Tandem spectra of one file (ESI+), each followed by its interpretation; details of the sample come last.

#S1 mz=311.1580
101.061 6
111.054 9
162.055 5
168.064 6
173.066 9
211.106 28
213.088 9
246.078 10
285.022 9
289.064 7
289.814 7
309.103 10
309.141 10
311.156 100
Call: Low-mass fragments fit 111.054 C5H7N2O+. RT = 2.2 min

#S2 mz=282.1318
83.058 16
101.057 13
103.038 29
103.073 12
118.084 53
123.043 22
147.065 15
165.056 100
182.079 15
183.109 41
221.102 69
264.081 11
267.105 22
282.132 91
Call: Tentative composition C14H20NO5+. This scan alone may not settle the call. RT = 2.2 min

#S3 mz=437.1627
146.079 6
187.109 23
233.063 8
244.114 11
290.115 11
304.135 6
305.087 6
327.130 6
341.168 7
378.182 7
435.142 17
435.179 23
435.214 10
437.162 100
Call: Not annotated. RT = 2.3 min

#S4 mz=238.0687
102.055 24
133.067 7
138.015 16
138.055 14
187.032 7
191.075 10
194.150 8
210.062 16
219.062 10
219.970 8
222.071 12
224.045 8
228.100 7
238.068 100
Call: Low-mass fragments fit 102.055 C4H8NO2+. RT = 2.3 min

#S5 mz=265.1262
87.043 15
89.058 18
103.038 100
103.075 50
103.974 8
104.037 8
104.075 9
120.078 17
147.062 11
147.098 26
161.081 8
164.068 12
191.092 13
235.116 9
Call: Tentative composition C11H21O7+. This scan alone may not settle the call. RT = 2.3 min

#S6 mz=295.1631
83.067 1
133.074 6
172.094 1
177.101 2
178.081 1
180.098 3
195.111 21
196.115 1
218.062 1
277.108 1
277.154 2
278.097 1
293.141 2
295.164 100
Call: Likely formula C13H24N2O4 ([M+Na]+, ion C13H24N2NaO4+). RT = 2.4 min.
Peak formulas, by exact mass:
- m/z 172.094 C6H15NNaO3+
- m/z 177.101 C10H13N2O+
- m/z 295.164 precursor

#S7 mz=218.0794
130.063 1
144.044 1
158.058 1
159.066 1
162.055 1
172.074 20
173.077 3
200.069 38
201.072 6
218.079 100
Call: Mass differences fit H2O to 200.069, CH2O2 to 172.074. RT = 2.4 min

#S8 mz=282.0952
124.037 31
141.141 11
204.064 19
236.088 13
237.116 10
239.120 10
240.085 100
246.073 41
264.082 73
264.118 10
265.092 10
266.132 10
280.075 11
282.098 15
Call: Mass differences fit 2 H2O to 246.073, C2H2O to 240.085. Candidate ion formulas, none certain: C11H17NNaO6+ (58% of fragment height). RT = 2.4 min

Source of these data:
Organism or sample type: Homo sapiens
Acquired on: maXis
Study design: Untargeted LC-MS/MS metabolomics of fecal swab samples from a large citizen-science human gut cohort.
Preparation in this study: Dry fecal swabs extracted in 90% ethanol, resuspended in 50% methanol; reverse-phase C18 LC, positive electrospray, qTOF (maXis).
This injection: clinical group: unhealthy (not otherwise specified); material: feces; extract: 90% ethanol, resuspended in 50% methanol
Data set: AmericanGut3K dataset
